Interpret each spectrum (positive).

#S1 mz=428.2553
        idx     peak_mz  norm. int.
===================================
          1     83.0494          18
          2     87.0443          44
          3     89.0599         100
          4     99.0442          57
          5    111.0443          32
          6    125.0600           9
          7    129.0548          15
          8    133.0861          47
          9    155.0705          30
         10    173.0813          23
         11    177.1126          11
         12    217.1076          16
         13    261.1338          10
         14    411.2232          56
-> Small ions: 173.0813 C8H13O4+, 155.0705 C8H11O3+, 133.0861 C6H13O3+, 129.0548 C6H9O3+, 125.0600 C7H9O2+, 111.0443 C6H7O2+, 99.0442 C5H7O2+, 89.0599 C4H9O2+, 87.0443 C4H7O2+, 83.0494 C5H7O+. Commonly read as 133.0861 (polyethylene glycol unit), 89.0599 (polyethylene glycol unit), though other structures fit. tR 2.3 min.

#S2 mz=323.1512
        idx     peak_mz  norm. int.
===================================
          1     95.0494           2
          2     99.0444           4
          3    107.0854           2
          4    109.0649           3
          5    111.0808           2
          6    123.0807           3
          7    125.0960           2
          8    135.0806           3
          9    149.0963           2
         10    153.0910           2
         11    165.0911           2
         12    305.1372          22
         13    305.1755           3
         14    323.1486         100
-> Small ions: 149.0963 C10H13O+, 135.0806 C9H11O+, 125.0960 C8H13O+, 123.0807 C8H11O+, 111.0808 C7H11O+, 109.0649 C7H9O+, 107.0854 C8H11+, 99.0444 C5H7O2+, 95.0494 C6H7O+. tR 2.8 min.

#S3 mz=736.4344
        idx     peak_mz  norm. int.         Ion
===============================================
          1     83.0494           5    C5H7O+
          2     87.0443          23   C4H7O2+
          3     89.0599         100   C4H9O2+
          4     99.0443          25   C5H7O2+
          5    107.0705           4  C4H11O3+
          6    111.0444          10   C6H7O2+
          7    117.0908           4  C6H13O2+
          8    129.0546           9   C6H9O3+
          9    133.0861          62  C6H13O3+
         10    137.0595           5   C8H9O2+
         11    155.0706           8  C8H11O3+
         12    173.0811           9  C8H13O4+
         13    177.1128          13  C8H17O4+
         14    719.4030           5
-> C32H66NO17+; most likely C32H62O17 as [M+NH4]+. No structure assigned. (p = 0.87). tR 3.0 min.
Possible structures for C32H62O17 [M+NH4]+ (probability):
OCCOCCOCCOCCOCCOCCOCCOC1COC2C(OCCOCCOCCOCCOCCOCCO)COC12 (in silico) (12%)
something else (88%)

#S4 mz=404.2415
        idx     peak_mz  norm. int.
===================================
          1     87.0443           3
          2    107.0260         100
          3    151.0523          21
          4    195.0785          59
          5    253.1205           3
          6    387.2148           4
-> Formula candidates: C16H39NO8P+ (score 0.19, explains 94%). tR 3.8 min.

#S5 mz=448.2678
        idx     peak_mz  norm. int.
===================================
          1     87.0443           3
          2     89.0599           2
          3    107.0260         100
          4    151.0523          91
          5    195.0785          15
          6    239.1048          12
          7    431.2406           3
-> Formula candidates: C18H43NO9P+ (score 0.15, explains 97%). tR 3.9 min.

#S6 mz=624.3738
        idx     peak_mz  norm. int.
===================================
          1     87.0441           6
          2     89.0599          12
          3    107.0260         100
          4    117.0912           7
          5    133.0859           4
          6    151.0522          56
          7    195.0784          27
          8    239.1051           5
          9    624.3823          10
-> Small ions: 117.0912 C6H13O2+, 89.0599 C4H9O2+, 87.0441 C4H7O2+. tR 4.1 min.

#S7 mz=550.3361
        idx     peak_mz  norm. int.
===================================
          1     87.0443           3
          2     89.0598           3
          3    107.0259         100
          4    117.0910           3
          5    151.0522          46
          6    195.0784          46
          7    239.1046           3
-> Formula candidates: C23H53NO11P+ (score 0.13, explains 100%). tR 4.2 min.

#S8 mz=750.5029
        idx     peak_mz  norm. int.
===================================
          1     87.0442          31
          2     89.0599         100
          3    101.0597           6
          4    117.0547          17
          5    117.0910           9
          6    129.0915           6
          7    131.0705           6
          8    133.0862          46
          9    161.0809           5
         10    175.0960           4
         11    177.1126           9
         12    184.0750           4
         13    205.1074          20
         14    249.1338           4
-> Small ions: 161.0809 C7H13O4+, 133.0862 C6H13O3+, 131.0705 C6H11O3+, 129.0915 C7H13O2+, 117.0910 C6H13O2+, 117.0547 C5H9O3+, 101.0597 C5H9O2+, 89.0599 C4H9O2+, 87.0442 C4H7O2+. Commonly read as 133.0862 (polyethylene glycol unit), 89.0599 (polyethylene glycol unit), though other structures fit. tR 4.2 min.

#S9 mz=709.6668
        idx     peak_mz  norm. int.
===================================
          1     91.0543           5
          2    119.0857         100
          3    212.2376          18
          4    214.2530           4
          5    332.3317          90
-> Small ions: 119.0857 C9H11+, 91.0543 C7H7+. Formula candidates: C44H89N2O2S+ (score 0.18, explains 100%). tR 6.1 min.

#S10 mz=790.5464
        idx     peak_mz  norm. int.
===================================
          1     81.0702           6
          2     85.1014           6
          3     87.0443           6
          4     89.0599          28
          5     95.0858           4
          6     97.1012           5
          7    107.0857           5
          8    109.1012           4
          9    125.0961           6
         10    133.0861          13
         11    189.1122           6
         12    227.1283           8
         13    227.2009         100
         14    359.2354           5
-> Small ions: 133.0861 C6H13O3+, 125.0961 C8H13O+, 97.1012 C7H13+, 89.0599 C4H9O2+, 87.0443 C4H7O2+, 85.1014 C6H13+, 81.0702 C6H9+. Commonly read as 89.0599 (polyethylene glycol unit), though other structures fit. tR 6.2 min.

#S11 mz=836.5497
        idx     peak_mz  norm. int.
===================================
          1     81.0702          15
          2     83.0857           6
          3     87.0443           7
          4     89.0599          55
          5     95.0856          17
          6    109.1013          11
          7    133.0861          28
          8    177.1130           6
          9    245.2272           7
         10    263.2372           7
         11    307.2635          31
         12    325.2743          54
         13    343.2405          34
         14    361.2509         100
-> Small ions: 133.0861 C6H13O3+, 109.1013 C8H13+, 95.0856 C7H11+, 89.0599 C4H9O2+, 87.0443 C4H7O2+, 83.0857 C6H11+, 81.0702 C6H9+. Commonly read as 133.0861 (polyethylene glycol unit), 89.0599 (polyethylene glycol unit), though other structures fit. tR 6.5 min.

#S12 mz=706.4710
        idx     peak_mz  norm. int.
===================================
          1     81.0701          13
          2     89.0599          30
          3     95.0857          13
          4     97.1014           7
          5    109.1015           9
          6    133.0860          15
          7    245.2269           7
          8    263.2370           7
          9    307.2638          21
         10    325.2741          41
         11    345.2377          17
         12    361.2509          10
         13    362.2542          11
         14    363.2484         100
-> Small ions: 133.0860 C6H13O3+, 109.1015 C8H13+, 97.1014 C7H13+, 95.0857 C7H11+, 89.0599 C4H9O2+, 81.0701 C6H9+. Commonly read as 89.0599 (polyethylene glycol unit), though other structures fit. tR 6.5 min.

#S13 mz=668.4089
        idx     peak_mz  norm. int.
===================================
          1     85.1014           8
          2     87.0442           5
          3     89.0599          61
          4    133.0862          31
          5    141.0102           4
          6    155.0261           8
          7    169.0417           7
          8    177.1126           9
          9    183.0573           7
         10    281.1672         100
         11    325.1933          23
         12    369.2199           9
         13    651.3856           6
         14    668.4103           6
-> Small ions: 133.0862 C6H13O3+, 89.0599 C4H9O2+, 87.0442 C4H7O2+, 85.1014 C6H13+. Commonly read as 133.0862 (polyethylene glycol unit), 89.0599 (polyethylene glycol unit), though other structures fit. tR 6.6 min.

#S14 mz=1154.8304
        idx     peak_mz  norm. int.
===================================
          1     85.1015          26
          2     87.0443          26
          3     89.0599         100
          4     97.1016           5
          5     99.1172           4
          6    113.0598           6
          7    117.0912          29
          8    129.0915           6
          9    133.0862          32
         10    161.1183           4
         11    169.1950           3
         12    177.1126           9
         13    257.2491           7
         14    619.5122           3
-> Small ions: 133.0862 C6H13O3+, 129.0915 C7H13O2+, 117.0912 C6H13O2+, 113.0598 C6H9O2+, 97.1016 C7H13+, 89.0599 C4H9O2+, 87.0443 C4H7O2+, 85.1015 C6H13+. Commonly read as 133.0862 (polyethylene glycol unit), 89.0599 (polyethylene glycol unit), though other structures fit. tR 7.3 min.

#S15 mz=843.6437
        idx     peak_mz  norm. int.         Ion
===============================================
          1     83.0860           4    C6H11+
          2     85.1015          58    C6H13+
          3     87.0443          17   C4H7O2+
          4     87.0810           5   C5H11O+
          5     89.0600         100   C4H9O2+
          6     97.1012          10    C7H13+
          7     99.1169           9    C7H15+
          8    111.1169           6    C8H15+
          9    113.1326           4
         10    117.0912          30  C6H13O2+
         11    131.1068           4  C7H15O2+
         12    133.0862          16  C6H13O3+
         13    177.1125           4  C8H17O4+
         14    257.2493           8
-> Tentatively CCCCCCCCCCCCCCCCCCOCCOCCOCCOCCOCCOCCOCCOCCOCCOCCOCCOCCOCCO or a related isomer (C44H90O14, [M+H]+). Class: Organooxygen compounds. (p = 0.52). tR 7.8 min.
Possible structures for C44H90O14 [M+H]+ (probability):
CCCCCCCCCCCCCCCCCCOCCOCCOCCOCCOCCOCCOCCOCCOCCOCCOCCOCCOCCO (11%)
CCCCCCCCCCCCOCCOCCOCCOCCOCCOCCOCCOCCOCCOCCOCCOCCOCCOCCCCCC (in silico) (4%)
something else (85%)

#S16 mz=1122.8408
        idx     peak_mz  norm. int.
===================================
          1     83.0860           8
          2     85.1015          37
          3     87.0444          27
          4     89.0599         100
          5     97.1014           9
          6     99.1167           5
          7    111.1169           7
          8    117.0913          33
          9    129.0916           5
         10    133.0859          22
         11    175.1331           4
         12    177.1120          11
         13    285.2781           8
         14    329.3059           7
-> Small ions: 133.0859 C6H13O3+, 117.0913 C6H13O2+, 111.1169 C8H15+, 97.1014 C7H13+, 89.0599 C4H9O2+, 87.0444 C4H7O2+, 85.1015 C6H13+, 83.0860 C6H11+. Commonly read as 133.0859 (polyethylene glycol unit), 89.0599 (polyethylene glycol unit), though other structures fit. tR 8.3 min.

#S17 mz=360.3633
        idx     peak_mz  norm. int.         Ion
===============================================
          1     84.9599           5
          2     91.0544          59     C7H7+
          3    119.0856          68    C9H11+
          4    126.0279           3
          5    158.9280           6
          6    176.9386           5
          7    206.9291          12
          8    224.9397          14
          9    232.9286          13
         10    240.2685           9  C16H34N+
         11    268.2999          32 C18H38N+ (loss of C7H8)
         12    307.6695           4
         13    308.8108           4
         14    360.3630         100 precursor
-> The ion is C25H46N+. Class: Benzene and substituted derivatives. A better scan would help confirm this. (p = 0.97). tR 9.8 min.

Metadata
Source given for the study: Homo sapiens
Acquired on: Q Exactive
Sample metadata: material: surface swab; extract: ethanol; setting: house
Study: Homechem LCMS data
Accession: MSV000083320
